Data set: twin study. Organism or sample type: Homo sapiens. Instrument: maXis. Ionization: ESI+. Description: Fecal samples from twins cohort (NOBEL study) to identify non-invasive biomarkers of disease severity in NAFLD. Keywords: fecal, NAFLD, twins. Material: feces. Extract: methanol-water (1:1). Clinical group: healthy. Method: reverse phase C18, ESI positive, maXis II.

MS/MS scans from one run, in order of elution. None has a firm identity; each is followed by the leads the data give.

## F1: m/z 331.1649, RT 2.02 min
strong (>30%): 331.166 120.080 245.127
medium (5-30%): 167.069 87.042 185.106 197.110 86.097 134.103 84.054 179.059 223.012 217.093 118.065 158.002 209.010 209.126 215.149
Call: Best ion formula, uncertain: C18H23N2O4+.

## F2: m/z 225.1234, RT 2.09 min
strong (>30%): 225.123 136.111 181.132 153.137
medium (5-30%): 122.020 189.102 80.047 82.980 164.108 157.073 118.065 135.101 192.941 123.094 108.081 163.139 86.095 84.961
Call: Ion formula C11H17N2O3+; adduct and structure open. This scan alone may not settle the call.

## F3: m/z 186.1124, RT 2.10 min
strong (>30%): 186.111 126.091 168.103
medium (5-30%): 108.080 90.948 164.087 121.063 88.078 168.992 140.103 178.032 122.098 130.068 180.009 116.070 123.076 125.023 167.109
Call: Likely formula C9H15NO3 ([M+H]+, ion C9H16NO3+).

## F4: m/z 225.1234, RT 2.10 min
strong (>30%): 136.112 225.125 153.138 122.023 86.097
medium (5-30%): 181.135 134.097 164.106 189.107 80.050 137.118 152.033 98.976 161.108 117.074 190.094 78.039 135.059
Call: Formula candidates: C11H17N2O3+ (score 0.80, explains 60%). The first would be C11H16N2O3 as [M+H]+. Under C11H17N2O3+: fragments: 164.106 C10H14NO+, 161.108 C10H13N2+, 153.138 C9H17N2+, 136.112 C9H14N+, 134.097 C9H12N+, 122.023 C6H4NO2+, 86.097 C5H12N+, 80.050 C5H6N+. Neutral losses: CH2O2 + H2O to 161.108.

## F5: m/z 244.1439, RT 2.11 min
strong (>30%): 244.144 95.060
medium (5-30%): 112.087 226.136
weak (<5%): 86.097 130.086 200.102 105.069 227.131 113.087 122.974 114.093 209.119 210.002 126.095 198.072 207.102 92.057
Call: Likely formula C14H17N3O ([M+H]+, ion C14H18N3O+). This scan alone may not settle the call.
Assigned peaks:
- 86.097: C5H12N+
- 95.060: C5H7N2+
- 105.069: C8H9+
- 112.087: C5H10N3+
- 244.144: C14H18N3O+ precursor

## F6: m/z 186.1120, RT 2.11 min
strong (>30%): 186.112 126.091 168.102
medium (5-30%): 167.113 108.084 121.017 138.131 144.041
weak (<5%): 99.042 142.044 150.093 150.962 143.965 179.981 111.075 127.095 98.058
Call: Likely formula C9H15NO3 ([M+H]+, ion C9H16NO3+). This scan alone may not settle the call.
Ranked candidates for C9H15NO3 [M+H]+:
- Ecgonine, CN1C2CCC1C(C(=O)O)C(O)C2 (10%)
- Bao gong teng A, CC(=O)OC1CC2NC1CCC2O (5%)
- CC(=O)OC1CN2CCC1C(O)C2 (in silico) (3%)
- other (82%)
Assigned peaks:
- 126.091: C7H12NO+ (C2H4O2 lost)
- 168.102: C9H14NO2+ (H2O lost)
- 186.112: C9H16NO3+ precursor

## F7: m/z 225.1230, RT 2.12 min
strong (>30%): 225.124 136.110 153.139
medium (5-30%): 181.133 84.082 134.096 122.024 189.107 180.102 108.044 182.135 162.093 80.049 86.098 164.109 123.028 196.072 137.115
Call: Best ion formula, uncertain: C11H17N2O3+. This scan alone may not settle the call.
Assigned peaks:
- 80.049: C5H6N+
- 84.082: C5H10N+
- 108.044: C6H6NO+
- 122.024: C6H4NO2+
- 134.096: C9H12N+ (C2H5NO3 lost)
- 153.139: C9H17N2+ (C2O3 lost)
- 180.102: C10H14NO2+ (CH3NO lost)
- 181.133: C10H17N2O+ (CO2 lost)
- 225.124: C11H17N2O3+ precursor

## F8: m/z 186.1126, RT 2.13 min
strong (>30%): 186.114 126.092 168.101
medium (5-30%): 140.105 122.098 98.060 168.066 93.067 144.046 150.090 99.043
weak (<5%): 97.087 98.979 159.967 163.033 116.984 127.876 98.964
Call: Formula candidates: C9H16NO3+ (score 0.95, explains 46%). The first would be C9H15NO3 as [M+H]+. Under C9H16NO3+: fragment formulas: 168.101 C9H14NO2+, 150.090 C9H12NO+, 126.092 C7H12NO+, 99.043 C5H7O2+, 98.060 C5H8NO+. Neutral losses: H2O to 168.101, C2H4O2 to 126.092.

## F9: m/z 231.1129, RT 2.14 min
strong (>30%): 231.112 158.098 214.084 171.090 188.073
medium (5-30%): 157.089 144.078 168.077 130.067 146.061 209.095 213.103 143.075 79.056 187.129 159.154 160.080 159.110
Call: Ion formula C13H15N2O2+; adduct and structure open. This scan alone may not settle the call.

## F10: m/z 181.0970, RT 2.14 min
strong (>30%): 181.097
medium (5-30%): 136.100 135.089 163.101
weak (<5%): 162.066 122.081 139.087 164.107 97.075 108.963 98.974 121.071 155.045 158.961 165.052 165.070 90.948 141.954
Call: Best ion formula, uncertain: C9H13N2O2+.

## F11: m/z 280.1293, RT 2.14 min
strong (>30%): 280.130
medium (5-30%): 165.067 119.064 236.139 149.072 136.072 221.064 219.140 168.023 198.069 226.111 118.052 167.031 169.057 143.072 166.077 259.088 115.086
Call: Neutral losses: CO2 to 236.139. By mass alone: 115.086 C5H11N2O+.

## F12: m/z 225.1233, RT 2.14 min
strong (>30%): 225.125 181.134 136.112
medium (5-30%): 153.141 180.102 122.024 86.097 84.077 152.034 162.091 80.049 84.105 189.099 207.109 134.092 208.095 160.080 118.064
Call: Neutral losses: CO2 to 181.134, CH3NO to 180.102, C2H8NO4P to 84.105. By mass alone: 136.112 C9H14N+, 118.064 C8H8N+, 86.097 C5H12N+, 80.049 C5H6N+. Commonly read as 86.097 (leucine or isoleucine immonium), though other structures fit.

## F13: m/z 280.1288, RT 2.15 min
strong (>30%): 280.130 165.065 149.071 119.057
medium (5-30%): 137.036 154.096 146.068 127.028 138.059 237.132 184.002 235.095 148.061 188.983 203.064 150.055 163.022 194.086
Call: Formula candidates: C13H18N3O4+ (score 0.38, explains 58%).

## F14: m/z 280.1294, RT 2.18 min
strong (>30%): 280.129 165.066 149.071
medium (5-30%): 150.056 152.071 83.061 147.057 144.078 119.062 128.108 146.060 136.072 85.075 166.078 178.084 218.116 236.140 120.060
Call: Neutral losses: CO2 to 236.140. By mass alone: 128.108 C7H14NO+, 85.075 C4H9N2+, 83.061 C4H7N2+.

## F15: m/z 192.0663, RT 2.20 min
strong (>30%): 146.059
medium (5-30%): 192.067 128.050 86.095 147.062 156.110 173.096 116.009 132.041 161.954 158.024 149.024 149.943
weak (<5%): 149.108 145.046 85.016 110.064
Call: [M+H]+ of C10H9NO3, probably (2-oxo-2,3-dihydro-1H-indol-3-yl)acetic acid, O=C(O)CC1C(O)=Nc2ccccc21. This scan alone may not settle the call.
Ranked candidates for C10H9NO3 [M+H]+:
- (2-oxo-2,3-dihydro-1H-indol-3-yl)acetic acid, O=C(O)CC1C(O)=Nc2ccccc21 (81%)
- other (19%)
Assigned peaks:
- 128.050: C9H6N+ (CH2O2 + H2O lost)
- 146.059: C9H8NO+ (CH2O2 lost)
- 192.067: C10H10NO3+ precursor

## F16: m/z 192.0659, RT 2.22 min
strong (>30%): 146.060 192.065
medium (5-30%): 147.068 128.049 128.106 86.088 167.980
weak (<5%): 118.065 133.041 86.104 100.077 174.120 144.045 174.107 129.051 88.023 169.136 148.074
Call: Likely formula C10H9NO3 ([M+H]+, ion C10H10NO3+). This scan alone may not settle the call.
Ranked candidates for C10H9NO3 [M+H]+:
- (2-oxo-2,3-dihydro-1H-indol-3-yl)acetic acid, O=C(O)CC1C(O)=Nc2ccccc21 (20%)
- 3-oxo-2,4-dihydro-1H-quinoline-2-carboxylic acid, O=C(O)C1Nc2ccccc2CC1=O (6%)
- 2-oxo-1,2,3,4-tetrahydroquinoline-4-carboxylic acid, O=C(O)C1CC(O)=Nc2ccccc21 (3%)
- 5-hydroxyindole-3-acetic acid, O=C(O)Cc1c[nH]c2ccc(O)cc12 (3%)
- other (68%)
Assigned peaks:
- 118.065: C8H8N+ (C2H2O3 lost)
- 128.049: C9H6N+ (CH2O2 + H2O lost)
- 146.060: C9H8NO+ (CH2O2 lost)
- 147.068: C9H9NO+•
- 192.065: C10H10NO3+ precursor

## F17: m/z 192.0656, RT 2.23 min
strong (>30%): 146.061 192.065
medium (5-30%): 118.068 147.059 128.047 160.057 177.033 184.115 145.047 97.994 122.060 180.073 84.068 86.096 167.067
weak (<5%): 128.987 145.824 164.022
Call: [M+H]+ of C10H9NO3; best candidate, uncertain: 5-hydroxyindole-3-acetic acid, O=C(O)Cc1c[nH]c2ccc(O)cc12. This scan alone may not settle the call.
Ranked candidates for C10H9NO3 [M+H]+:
- 5-hydroxyindole-3-acetic acid, O=C(O)Cc1c[nH]c2ccc(O)cc12 (59%)
- other (41%)
Assigned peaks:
- 122.060: C7H8NO+ (C3H2O2 lost)
- 146.061: C9H8NO+ (CH2O2 lost)
- 192.065: C10H10NO3+ precursor

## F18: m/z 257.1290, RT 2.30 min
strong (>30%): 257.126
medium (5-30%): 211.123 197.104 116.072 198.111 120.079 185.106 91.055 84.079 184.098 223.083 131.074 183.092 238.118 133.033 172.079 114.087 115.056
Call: Best ion formula, uncertain: C15H17N2O2+.

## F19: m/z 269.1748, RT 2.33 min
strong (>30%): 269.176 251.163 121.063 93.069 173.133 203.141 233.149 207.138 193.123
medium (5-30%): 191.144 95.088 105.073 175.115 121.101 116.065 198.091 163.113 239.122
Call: Neutral losses: H2O to 251.163. By mass alone: 121.101 C9H13+, 93.069 C7H9+.

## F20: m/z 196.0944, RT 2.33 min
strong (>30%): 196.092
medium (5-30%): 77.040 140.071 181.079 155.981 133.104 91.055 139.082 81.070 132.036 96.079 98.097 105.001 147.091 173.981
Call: Ion formula C8H15NNaO3+; adduct and structure open. Another ion of the same compound would help confirm this.

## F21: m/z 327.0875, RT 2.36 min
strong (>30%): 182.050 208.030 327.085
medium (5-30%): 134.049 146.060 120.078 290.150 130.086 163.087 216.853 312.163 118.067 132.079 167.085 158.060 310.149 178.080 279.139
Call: Likely formula C11H14N6O4S ([M+H]+, ion C11H15N6O4S+).
Ranked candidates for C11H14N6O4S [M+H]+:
- CSc1nc(NC(=O)NC(C(=O)O)C(C)O)c2[nH]cnc2n1 (49%)
- other (51%)
Assigned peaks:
- 118.067: C5H12NS+
- 130.086: C6H12NO2+
- 163.087: C9H11N2O+
- 182.050: C6H8N5S+
- 208.030: C9H8N2O2S+•
- 327.085: C11H15N6O4S+ precursor

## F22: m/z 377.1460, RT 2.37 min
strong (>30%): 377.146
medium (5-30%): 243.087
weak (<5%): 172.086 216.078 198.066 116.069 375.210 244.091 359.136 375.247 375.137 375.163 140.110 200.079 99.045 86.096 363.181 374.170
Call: [M+H]+ of C17H20N4O6, probably Riboflavin, Cc1cc2nc3c(=O)[nH]c(=O)nc-3n(CC(O)C(O)C(O)CO)c2cc1C. Likely class: Pteridines and derivatives.
Ranked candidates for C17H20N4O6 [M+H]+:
- Riboflavin, Cc1cc2nc3c(=O)[nH]c(=O)nc-3n(CC(O)C(O)C(O)CO)c2cc1C (89%)
- other (11%)
Assigned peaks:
- 86.096: C5H12N+
- 172.086: C10H10N3+
- 198.066: C11H8N3O+
- 216.078: C13H12O3+•
- 359.136: C17H19N4O5+ (H2O lost)
- 377.146: C17H21N4O6+ precursor

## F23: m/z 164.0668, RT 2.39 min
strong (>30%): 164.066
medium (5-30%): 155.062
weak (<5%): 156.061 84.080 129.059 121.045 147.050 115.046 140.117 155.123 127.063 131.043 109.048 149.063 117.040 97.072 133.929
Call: By mass alone: 109.048 C3H9O4+, 84.080 C5H10N+.

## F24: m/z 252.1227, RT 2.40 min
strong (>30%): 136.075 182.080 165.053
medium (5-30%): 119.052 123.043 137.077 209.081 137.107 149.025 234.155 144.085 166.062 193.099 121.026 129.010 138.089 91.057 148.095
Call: Likely formula C13H17NO4 ([M+H]+, ion C13H18NO4+).
Ranked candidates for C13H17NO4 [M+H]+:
- Tyr-C4:0, CCCC(=O)NC(Cc1ccc(O)cc1)C(=O)O (45%)
- CC(C)C(=O)NC(Cc1ccc(O)cc1)C(=O)O (9%)
- other (46%)
Assigned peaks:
- 123.043: C7H7O2+
- 136.075: C8H10NO+
- 148.095: C6H14NO3+
- 165.053: C9H9O3+ (C4H9NO lost)
- 182.080: C9H12NO3+ (C4H6O lost)
- 209.081: C11H13O4+ (C2H5N lost)

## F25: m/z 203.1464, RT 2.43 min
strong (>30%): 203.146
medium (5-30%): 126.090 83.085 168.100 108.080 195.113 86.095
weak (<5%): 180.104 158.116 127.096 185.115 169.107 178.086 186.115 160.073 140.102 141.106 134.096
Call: By mass alone: 83.085 C6H11+.
